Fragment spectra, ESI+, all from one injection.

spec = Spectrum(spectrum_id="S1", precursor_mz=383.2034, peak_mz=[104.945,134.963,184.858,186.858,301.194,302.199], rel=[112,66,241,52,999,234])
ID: Formula candidates: C17H36O5PS+ (score 0.10, explains 62%). tR 6.2 min.

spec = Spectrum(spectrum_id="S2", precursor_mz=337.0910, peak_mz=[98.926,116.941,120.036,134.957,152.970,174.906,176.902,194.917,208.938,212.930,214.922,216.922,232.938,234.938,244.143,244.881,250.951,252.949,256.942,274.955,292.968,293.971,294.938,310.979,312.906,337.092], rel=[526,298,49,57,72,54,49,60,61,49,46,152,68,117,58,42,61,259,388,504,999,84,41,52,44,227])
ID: Reads as metal adduct ion. Estimated probability 0.56. tR 9.8 min.

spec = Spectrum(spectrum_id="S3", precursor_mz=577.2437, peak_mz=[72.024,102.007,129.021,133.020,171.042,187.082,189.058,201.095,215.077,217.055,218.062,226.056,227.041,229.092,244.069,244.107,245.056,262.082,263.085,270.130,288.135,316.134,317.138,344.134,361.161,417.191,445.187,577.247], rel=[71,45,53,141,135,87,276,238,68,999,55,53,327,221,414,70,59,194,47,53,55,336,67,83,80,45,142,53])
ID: Formula candidates: C32H32F3N4O3+ (score 0.10, explains 100%). tR 0.3 min.

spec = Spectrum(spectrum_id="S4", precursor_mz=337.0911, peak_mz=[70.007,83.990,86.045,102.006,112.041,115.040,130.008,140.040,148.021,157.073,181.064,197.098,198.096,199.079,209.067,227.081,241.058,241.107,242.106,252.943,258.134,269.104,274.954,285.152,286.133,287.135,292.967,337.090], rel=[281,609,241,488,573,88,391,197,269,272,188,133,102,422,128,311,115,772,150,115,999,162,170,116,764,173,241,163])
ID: No annotation. tR 0.7 min.

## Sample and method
Acquired on: impact HD
Preparation in this study: Cultures in diluted BHI, anaerobic, 48 h; extracted with 50% methanol-water; UltiMate 3000 UPLC, Kinetex C18 column (50x2.1 mm, 1.7 um), Maxis Impact Q-TOF, ESI positive mode.
Run details: setting: anaerobic; run type: medium control; medium: diluted BHI; treatment: coffee extract; extract: 50% methanol-water; time: 48 h
Data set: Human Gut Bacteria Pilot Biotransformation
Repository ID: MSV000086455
